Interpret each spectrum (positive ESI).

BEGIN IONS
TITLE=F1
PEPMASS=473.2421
80.0639 4
89.0564 5
119.0821 4 C4H11N2O2+
133.0876 6
146.0877 5
147.1094 6
149.1271 5
155.1039 6
161.0645 8 C7H13O2S+
161.1271 9
175.1448 6 C8H19N2O2+
195.1318 11
247.1608 7
261.1776 5
285.1155 5 C14H21O4S+
339.2626 4
357.2674 100 C18H37N4OS+
358.2699 28
375.2776 11 C21H35N4O2+
376.2760 7
END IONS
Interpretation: Best ion formula, uncertain: C21H37N4O6S+. The call may need more than this one scan. It comes off at 266 s.

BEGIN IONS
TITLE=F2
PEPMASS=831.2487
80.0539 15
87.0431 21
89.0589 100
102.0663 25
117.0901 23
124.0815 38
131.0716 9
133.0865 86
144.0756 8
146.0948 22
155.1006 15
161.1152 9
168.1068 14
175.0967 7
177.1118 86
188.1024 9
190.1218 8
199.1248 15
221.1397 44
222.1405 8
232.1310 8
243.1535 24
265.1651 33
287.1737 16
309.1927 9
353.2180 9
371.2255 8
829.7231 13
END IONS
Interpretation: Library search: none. No confident formula. Small ions: 144.0756 C5H10N3O2+, 89.0589 C4H9O2+, 87.0431 C4H7O2+. Possible markers: 89.0589 (polyethylene glycol unit). It comes off at 256 s.

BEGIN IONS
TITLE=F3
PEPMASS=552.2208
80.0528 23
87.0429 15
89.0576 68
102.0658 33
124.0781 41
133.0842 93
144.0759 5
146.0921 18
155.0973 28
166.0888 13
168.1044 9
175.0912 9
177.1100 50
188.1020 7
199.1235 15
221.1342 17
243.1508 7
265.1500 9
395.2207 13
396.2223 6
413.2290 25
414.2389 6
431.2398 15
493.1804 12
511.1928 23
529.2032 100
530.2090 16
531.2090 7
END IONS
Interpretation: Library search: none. No confident formula. Small ions: 144.0759 C5H10N3O2+, 87.0429 C4H7O2+. It comes off at 264 s.

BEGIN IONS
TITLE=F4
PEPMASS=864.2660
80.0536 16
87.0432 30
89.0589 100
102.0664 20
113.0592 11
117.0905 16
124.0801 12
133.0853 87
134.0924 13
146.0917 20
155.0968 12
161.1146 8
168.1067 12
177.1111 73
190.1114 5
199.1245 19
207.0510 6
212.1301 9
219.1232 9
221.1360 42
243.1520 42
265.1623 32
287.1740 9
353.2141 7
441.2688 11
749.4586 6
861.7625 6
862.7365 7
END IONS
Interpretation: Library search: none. No confident formula. Small ions: 146.0917 C5H12N3O2+, 89.0589 C4H9O2+, 87.0432 C4H7O2+. Possible markers: 89.0589 (polyethylene glycol unit). It comes off at 258 s.

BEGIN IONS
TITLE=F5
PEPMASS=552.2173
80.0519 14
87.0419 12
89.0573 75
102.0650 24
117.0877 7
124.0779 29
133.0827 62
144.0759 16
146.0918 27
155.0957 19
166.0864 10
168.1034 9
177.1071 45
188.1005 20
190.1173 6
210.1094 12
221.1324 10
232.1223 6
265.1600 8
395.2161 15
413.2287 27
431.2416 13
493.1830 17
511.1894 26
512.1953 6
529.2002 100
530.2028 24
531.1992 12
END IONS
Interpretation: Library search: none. No confident formula. Small ions: 146.0918 C5H12N3O2+, 144.0759 C5H10N3O2+, 102.0650 C3H8N3O+. It comes off at 265 s.

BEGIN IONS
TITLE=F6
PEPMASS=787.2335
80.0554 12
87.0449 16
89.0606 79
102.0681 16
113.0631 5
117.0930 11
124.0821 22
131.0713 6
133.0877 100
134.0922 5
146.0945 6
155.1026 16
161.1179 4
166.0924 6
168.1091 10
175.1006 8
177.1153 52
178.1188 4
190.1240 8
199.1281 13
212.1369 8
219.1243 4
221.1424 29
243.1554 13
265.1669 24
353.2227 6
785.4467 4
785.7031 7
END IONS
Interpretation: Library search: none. No confident formula. Small ions: 89.0606 C4H9O2+, 87.0449 C4H7O2+. Possible markers: 89.0606 (polyethylene glycol unit). It comes off at 253 s.

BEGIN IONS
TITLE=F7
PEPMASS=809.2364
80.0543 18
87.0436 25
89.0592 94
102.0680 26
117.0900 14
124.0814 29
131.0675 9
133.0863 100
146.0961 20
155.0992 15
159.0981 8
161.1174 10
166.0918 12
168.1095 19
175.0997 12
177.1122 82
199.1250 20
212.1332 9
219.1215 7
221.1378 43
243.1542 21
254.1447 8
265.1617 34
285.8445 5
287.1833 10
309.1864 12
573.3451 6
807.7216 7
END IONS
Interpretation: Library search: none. No confident formula. Small ions: 146.0961 C10H12N+, 89.0592 C4H9O2+, 87.0436 C4H7O2+. Possible markers: 89.0592 (polyethylene glycol unit). It comes off at 255 s.

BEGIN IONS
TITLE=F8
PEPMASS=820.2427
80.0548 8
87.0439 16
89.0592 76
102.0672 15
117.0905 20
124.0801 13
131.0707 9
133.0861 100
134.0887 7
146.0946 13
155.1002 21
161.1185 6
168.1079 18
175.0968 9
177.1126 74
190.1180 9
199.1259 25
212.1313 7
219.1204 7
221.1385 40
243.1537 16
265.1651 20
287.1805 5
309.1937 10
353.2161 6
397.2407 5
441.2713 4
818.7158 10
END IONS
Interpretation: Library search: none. No confident formula. Small ions: 89.0592 C4H9O2+, 87.0439 C4H7O2+. Possible markers: 89.0592 (polyethylene glycol unit). It comes off at 255 s.

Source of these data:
Species: Homo sapiens
Acquired on: impact
Material: feces
Time: day 2
Method: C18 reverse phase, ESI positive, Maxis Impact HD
Extract: ethanol-water (9:1)
Clinical group: healthy
Study: Malawi Legume Study
